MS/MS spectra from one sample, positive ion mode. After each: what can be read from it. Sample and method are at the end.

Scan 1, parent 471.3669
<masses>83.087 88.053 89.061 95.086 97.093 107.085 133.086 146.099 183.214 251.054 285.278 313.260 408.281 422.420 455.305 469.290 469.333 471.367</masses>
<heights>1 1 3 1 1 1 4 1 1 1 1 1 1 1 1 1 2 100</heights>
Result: Best ion formula, uncertain: C27H51O6+. This scan alone may not settle the call. RT 439 s.

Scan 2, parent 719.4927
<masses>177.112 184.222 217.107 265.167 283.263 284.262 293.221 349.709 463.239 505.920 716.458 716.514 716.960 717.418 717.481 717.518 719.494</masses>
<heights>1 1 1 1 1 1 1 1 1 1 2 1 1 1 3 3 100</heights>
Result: Best ion formula, uncertain: C36H72NaO12+. This scan alone may not settle the call. RT 438 s.

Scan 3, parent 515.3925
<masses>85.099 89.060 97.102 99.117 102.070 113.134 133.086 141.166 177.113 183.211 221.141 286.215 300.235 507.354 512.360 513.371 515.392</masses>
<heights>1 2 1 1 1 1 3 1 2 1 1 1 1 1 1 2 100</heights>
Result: Best ion formula, uncertain: C27H56NaO7+. This scan alone may not settle the call. RT 438 s.

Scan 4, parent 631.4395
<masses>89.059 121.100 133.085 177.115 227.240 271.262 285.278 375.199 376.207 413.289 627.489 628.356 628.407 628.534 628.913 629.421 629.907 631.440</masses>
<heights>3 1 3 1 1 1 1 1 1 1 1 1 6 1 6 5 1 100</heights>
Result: Best ion formula, uncertain: C32H64NaO10+. This scan alone may not settle the call. RT 440 s.

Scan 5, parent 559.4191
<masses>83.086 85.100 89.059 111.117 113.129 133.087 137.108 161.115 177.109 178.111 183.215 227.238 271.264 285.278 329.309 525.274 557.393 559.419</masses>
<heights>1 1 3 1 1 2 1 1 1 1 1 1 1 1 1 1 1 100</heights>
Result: Best ion formula, uncertain: C29H60NaO8+. RT 433 s.

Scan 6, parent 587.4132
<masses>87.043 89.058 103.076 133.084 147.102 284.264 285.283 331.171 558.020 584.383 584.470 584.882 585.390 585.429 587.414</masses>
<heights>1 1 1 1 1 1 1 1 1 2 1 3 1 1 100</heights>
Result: Best ion formula, uncertain: C30H60NaO9+. This scan alone may not settle the call. RT 444 s.

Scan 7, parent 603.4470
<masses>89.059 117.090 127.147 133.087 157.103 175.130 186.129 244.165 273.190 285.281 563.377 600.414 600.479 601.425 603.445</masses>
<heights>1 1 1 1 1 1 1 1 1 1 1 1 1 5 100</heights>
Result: Best ion formula, uncertain: C31H64NaO9+. Another ion of the same compound would help confirm this. RT 436 s.

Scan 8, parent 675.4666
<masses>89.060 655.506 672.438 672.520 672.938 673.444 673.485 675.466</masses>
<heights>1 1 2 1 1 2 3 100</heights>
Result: Best ion formula, uncertain: C34H68NaO11+. This scan alone may not settle the call. RT 440 s.

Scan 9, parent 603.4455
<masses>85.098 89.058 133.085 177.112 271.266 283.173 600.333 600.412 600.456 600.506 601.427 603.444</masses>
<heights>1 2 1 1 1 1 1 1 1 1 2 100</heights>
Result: Best ion formula, uncertain: C31H64NaO9+. Another ion of the same compound would help confirm this. RT 431 s.

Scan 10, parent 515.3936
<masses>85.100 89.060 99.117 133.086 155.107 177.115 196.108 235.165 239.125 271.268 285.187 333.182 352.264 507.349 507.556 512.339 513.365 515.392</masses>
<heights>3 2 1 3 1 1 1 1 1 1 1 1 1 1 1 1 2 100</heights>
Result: Best ion formula, uncertain: C27H56NaO7+. This scan alone may not settle the call. RT 435 s.

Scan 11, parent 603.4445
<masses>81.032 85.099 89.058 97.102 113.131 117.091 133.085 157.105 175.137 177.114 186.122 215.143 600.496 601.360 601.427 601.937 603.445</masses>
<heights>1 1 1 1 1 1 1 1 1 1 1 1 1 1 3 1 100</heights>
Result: Best ion formula, uncertain: C31H64NaO9+. Another ion of the same compound would help confirm this. RT 433 s.

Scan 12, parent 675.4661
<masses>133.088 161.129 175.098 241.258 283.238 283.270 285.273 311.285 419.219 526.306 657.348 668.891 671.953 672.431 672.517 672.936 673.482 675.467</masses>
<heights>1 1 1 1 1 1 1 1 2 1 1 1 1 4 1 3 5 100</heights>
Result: Best ion formula, uncertain: C34H68NaO11+. This scan alone may not settle the call. RT 441 s.

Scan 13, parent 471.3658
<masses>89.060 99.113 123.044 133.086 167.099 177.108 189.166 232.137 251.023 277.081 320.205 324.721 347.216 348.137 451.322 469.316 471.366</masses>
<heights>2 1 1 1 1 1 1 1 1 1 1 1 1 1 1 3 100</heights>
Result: Best ion formula, uncertain: C25H52NaO6+. Another ion of the same compound would help confirm this. RT 441 s.

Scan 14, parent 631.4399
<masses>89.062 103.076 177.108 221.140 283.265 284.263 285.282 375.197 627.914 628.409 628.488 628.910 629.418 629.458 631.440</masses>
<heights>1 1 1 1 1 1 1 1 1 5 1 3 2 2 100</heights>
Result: Best ion formula, uncertain: C32H64NaO10+. This scan alone may not settle the call. RT 441 s.

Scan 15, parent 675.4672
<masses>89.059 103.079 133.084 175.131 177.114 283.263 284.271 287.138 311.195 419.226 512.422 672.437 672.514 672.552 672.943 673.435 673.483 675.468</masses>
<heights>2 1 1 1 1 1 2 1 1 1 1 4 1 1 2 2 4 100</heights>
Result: Best ion formula, uncertain: C34H68NaO11+. This scan alone may not settle the call. RT 439 s.

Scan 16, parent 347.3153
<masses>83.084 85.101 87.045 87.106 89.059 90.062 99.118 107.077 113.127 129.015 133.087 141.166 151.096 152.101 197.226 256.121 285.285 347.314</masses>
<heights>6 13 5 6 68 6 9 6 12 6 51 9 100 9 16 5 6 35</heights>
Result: Ion C20H43O4+, likely [M+H]+ of C20H42O4; structure open. This scan alone may not settle the call. Confidence 0.87. RT 432 s.
Chance of each structure for C20H42O4 [M+H]+: 35% 2-[2-(2-tetradecoxyethoxy)ethoxy]ethanol, CCCCCCCCCCCCCCOCCOCCOCCO; 3% 2-[2-(2-tetradecan-5-yloxyethoxy)ethoxy]ethanol, CCCCCCCCCC(CCCC)OCCOCCOCCO; 62% other

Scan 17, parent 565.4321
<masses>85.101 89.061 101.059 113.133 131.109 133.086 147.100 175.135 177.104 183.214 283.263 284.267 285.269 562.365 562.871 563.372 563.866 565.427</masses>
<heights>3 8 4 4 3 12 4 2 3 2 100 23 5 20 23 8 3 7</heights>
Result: Best ion formula, uncertain: C30H61O9+. This scan alone may not settle the call. Confidence 0.76. RT 442 s.

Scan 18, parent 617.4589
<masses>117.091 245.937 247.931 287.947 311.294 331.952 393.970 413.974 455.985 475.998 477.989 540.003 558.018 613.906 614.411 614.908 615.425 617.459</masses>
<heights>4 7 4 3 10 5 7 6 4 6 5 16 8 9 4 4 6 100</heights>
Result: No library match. Formula: undetermined. Low-mass fragments fit 117.091 C6H13O2+. RT 447 s.

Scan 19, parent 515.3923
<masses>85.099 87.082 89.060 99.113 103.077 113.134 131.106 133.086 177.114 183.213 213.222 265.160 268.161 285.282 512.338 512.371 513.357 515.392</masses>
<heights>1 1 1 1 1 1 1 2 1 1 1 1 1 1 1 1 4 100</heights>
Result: Best ion formula, uncertain: C27H56NaO7+. This scan alone may not settle the call. RT 436 s.

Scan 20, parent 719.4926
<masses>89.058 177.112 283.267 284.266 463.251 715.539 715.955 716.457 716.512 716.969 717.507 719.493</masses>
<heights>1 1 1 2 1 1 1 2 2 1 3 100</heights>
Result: Best ion formula, uncertain: C36H72NaO12+. This scan alone may not settle the call. RT 439 s.

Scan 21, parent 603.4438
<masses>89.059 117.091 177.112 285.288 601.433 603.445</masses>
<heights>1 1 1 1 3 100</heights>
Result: Best ion formula, uncertain: C31H64NaO9+. Another ion of the same compound would help confirm this. RT 433 s.

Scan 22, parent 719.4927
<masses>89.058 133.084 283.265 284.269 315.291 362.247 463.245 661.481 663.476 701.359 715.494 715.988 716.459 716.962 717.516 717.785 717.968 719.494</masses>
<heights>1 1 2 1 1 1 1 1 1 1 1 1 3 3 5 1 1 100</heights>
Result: Best ion formula, uncertain: C36H72NaO12+. This scan alone may not settle the call. RT 440 s.

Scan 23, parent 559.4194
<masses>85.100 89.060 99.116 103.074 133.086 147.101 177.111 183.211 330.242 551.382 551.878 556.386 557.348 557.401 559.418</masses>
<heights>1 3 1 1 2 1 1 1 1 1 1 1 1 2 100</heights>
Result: Ion C29H60NaO8+, likely [M+Na]+ of C29H60O8; structure open. This scan alone may not settle the call. Confidence 0.71. RT 434 s.
Chance of each structure for C29H60O8 [M+Na]+: 8% CCCCCCCCCCCCCCCOCCOCCOCCOCCOCCOCCOCCO; 6% CCCCCCCCCCCCOCCOCCOCCOCCOCCCCCOCCOCCO; 86% other

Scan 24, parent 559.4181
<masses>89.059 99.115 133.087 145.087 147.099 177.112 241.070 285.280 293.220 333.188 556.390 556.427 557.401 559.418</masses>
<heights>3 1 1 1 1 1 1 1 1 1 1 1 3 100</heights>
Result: Best ion formula, uncertain: C29H60NaO8+. This scan alone may not settle the call. RT 434 s.

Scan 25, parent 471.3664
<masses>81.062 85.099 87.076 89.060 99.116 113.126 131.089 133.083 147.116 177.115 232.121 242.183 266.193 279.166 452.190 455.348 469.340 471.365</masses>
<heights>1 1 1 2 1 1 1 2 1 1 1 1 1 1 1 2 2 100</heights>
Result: Best ion formula, uncertain: C27H51O6+. This scan alone may not settle the call. RT 438 s.
